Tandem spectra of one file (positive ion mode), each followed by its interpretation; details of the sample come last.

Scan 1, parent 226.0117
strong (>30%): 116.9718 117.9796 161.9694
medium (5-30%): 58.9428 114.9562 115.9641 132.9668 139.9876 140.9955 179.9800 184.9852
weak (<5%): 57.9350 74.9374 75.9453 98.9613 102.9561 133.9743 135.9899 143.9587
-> Likely inorganic or metal-containing ion. Confidence 0.80. It comes off at 6.8 min.

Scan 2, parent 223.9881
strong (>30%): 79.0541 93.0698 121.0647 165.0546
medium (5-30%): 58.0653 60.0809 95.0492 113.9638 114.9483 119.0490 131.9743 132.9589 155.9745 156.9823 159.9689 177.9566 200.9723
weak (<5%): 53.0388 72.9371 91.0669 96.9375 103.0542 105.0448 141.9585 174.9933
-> Likely inorganic or metal-containing ion. A better scan would help confirm this. Confidence 0.78. It comes off at 6.7 min.

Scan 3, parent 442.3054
strong (>30%): 110.0712 [C5H8N3+] 156.0767 [C6H10N3O2+]
medium (5-30%): 83.0604 [C4H7N2+] 396.2992 [C25H38N3O+ loss of CH2O2] 442.3056 [C26H40N3O3+ precursor]
weak (<5%): 91.0691 93.0445 95.0602 [C5H7N2+]
-> A weak lead: FA 20:4 amide of histidine, C26H39N3O3, [M+H]+. Confidence 0.58. It comes off at 6.7 min.

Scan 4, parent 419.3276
strong (>30%): 70.0651 [C4H8N+] 110.0712 115.0865 [C5H11N2O+] 156.0766
medium (5-30%): 67.0542 [C5H7+] 79.0541 [C6H7+] 81.0698 [C6H9+] 83.0602 [C4H7N2+] 91.0679 95.0854 [C7H11+] 111.0745 116.0705 [C5H10NO2+] 119.0852 [C9H11+] 120.0888 203.1801 [C15H23+]
weak (<5%): 55.0545 57.0701 71.0856 85.1008 93.0448 [C5H5N2+] 93.0697 [C7H9+] 95.0604 97.0760 105.0696 [C8H9+] 109.1009 117.0695 121.0922 131.0857 133.0975 [C5H13N2O2+] 149.0242 157.0801 247.8475 287.2356 373.3036 401.3137 402.2980 [C25H40NO3+ loss of NH3]
-> C25H43N2O3+; most likely C25H42N2O3 as [M+H]+. No structure assigned. Confidence 0.79. It comes off at 6.6 min.

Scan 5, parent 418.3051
strong (>30%): 110.0712 [C5H8N3+] 119.0854 [C9H11+] 120.0887 156.0766 [C6H10N3O2+] 418.3050 [C24H40N3O3+ precursor]
medium (5-30%): 83.0601 [C4H7N2+] 93.0446 [C5H5N2+] 95.0604 [C5H7N2+] 121.0921
weak (<5%): 91.0540 372.3010
-> A weak lead: FA 18:2 amide of histidine, C24H39N3O3, [M+H]+. Confidence 0.52. It comes off at 6.6 min.

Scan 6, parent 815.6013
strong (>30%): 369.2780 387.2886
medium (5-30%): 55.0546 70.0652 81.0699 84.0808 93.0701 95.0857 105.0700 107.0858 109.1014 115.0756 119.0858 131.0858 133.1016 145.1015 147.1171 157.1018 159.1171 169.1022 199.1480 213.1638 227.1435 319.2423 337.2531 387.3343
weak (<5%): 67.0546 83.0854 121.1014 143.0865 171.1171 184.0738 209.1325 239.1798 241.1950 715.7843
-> Small ions: 159.1171 C12H15+, 147.1171 C11H15+, 145.1015 C11H13+, 133.1016 C10H13+, 131.0858 C10H11+, 119.0858 C9H11+, 115.0756 C6H11O2+, 109.1014 C8H13+, 107.0858 C8H11+, 105.0700 C8H9+, 95.0857 C7H11+, 93.0701 C7H9+, 84.0808 C5H10N+, 81.0699 C6H9+, 70.0652 C4H8N+, 55.0546 C4H7+. It comes off at 6.9 min.

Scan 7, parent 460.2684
strong (>30%): 119.0854 [C9H11+]
medium (5-30%): 107.0854 [C8H11+] 135.0803 [C9H11O+] 415.2108 [C24H31O6+ loss of C2H7N]
weak (<5%): 69.0335 [C4H5O+] 83.0490 281.1375
-> Ion formula probably C26H38NO6+. A better scan would help confirm this. Confidence 0.70. It comes off at 6.6 min.

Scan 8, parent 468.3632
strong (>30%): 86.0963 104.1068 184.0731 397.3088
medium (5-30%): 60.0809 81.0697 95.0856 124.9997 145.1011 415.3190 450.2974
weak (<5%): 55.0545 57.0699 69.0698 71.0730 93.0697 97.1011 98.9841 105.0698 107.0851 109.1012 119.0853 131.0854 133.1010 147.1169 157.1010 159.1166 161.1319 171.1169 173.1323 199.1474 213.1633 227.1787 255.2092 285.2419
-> Small ions: 145.1011 C11H13+, 104.1068 C5H14NO+, 95.0856 C7H11+, 86.0963 C5H12N+, 81.0697 C6H9+, 60.0809 C3H10N+. It comes off at 7.0 min.

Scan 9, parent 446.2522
strong (>30%): 119.0854 [C9H11+]
medium (5-30%): 69.0334 [C4H5O+] 107.0853 [C8H11+] 135.0803 [C9H11O+] 415.2104 [C24H31O6+ loss of CH5N]
weak (<5%): 52.0398 77.0663 83.0491 102.0025 133.0647 180.9694 227.7548 281.1375 [C15H21O5+] 333.3527
-> C25H36NO6+; most likely C25H32O6 as [M+NH4]+. No structure assigned. Confidence 0.89. It comes off at 6.7 min.
Chance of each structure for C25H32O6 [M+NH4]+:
  Cc1ccc(C2OC(C(O)CO)C3OC(c4ccc(C)c(C)c4)OC(C)C3O2)cc1C 13%
  Cc1ccc(C2OC3COC(c4ccc(C(C)C)cc4)OC3C(C(O)CO)O2)cc1C 9%
  Cc1ccc(C2OCC3OC(c4ccc(C(C)C)cc4)OC(C(O)CO)C3O2)cc1C 5%
  other 73%

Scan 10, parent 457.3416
strong (>30%): 84.0807 [C5H10N+] 457.3413 [C28H45N2O3+ precursor]
medium (5-30%): 67.0542 [C5H7+] 91.0541 [C7H7+] 129.1021 130.0863 [C6H12NO2+] 147.1128 [C6H15N2O2+]
weak (<5%): 56.0499 79.0540 [C6H7+] 81.0698 93.0699 [C7H9+] 95.0852 105.0704 107.0855 [C8H11+] 117.0700 119.0852 128.0696 129.0696 145.1008 297.1130
-> A weak lead: FA 22:6 amide of lysine, C28H44N2O3, [M+H]+. Confidence 0.53. It comes off at 6.6 min.

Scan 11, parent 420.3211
strong (>30%): 110.0711 [C5H8N3+] 156.0767 [C6H10N3O2+]
medium (5-30%): 93.0446 [C5H5N2+] 420.3206 [C24H42N3O3+ precursor]
weak (<5%): 55.0545 83.0602 [C4H7N2+] 95.0600 111.0438 161.0815 374.3163 [C23H40N3O+ loss of CH2O2]
-> A weak lead: FA 18:1 amide of histidine, C24H41N3O3, [M+H]+. Confidence 0.55. It comes off at 6.9 min.

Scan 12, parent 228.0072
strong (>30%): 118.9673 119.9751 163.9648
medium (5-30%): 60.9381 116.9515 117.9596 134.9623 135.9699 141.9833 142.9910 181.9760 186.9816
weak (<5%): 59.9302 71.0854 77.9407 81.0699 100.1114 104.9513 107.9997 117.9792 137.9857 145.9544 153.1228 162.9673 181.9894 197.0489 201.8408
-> Likely inorganic or metal-containing ion. Confidence 0.80. It comes off at 6.8 min.

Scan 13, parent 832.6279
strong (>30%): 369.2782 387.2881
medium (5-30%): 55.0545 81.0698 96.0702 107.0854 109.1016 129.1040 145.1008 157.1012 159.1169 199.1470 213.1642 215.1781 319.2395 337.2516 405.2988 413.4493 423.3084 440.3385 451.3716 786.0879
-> Small ions: 159.1169 C12H15+, 157.1012 C12H13+, 145.1008 C11H13+, 109.1016 C8H13+, 107.0854 C8H11+, 81.0698 C6H9+, 55.0545 C4H7+. It comes off at 6.9 min.

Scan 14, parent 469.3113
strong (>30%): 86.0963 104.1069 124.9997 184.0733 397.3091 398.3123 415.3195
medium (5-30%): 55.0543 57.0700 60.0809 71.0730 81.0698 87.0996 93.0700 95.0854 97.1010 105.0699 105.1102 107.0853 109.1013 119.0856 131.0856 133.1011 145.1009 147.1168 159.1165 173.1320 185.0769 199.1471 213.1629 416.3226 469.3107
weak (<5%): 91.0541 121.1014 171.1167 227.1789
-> Ion formula C22H47NO7P+; adduct and structure open. Class: Glycerophospholipids. The selected precursor is its M+1 isotope peak. Confidence 0.98. It comes off at 7.0 min.

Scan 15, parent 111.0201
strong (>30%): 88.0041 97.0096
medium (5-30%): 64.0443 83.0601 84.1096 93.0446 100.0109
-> Unassigned. It comes off at 6.8 min.

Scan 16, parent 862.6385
strong (>30%): 369.2776 [C25H37O2+] 387.2885 [C25H39O3+]
medium (5-30%): 70.0652 [C4H8N+] 81.0699 [C6H9+] 84.0810 [C5H10N+] 86.0965 [C5H12N+] 95.0858 [C7H11+] 105.0700 [C8H9+] 109.1011 [C8H13+] 110.0715 115.0754 [C6H11O2+] 119.0856 [C9H11+] 120.0811 129.1021 145.1017 [C11H13+] 147.1162 [C11H15+] 159.1170 [C12H15+] 185.1326 [C14H17+] 199.1482 [C15H19+] 211.1475 [C16H19+] 213.1644 [C16H21+] 227.1432 [C16H19O+] 227.1786 [C17H23+] 319.2415 [C24H31+] 337.2520 [C24H33O+] 405.2993 [C25H41O4+] 423.3097 [C25H43O5+] 440.3350 [C25H46NO5+]
weak (<5%): 55.0546 [C4H7+] 93.0702 [C7H9+] 133.1013 [C10H13+] 136.0758 157.1015 [C12H13+] 161.1328 [C12H17+] 241.1951 668.9821
-> [2M+NH4]+ of C25H42O5; a weak lead is Cholic Acid, Methyl Ester, COC(=O)CCC(C)C1CCC2C3C(O)CC4CC(O)CCC4(C)C3CC(O)C12C or something close to it. Class: Steroids and steroid derivatives. This ion alone may not settle the call. Confidence 0.60. It comes off at 6.9 min.

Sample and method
Species: Mus musculus
Mass spectrometer: Q Exactive
Extract: 70% methanol
Material: liver
Dataset: BAAT knockout mouse metabolome
Keywords: Mouse, bile acid, BAAT
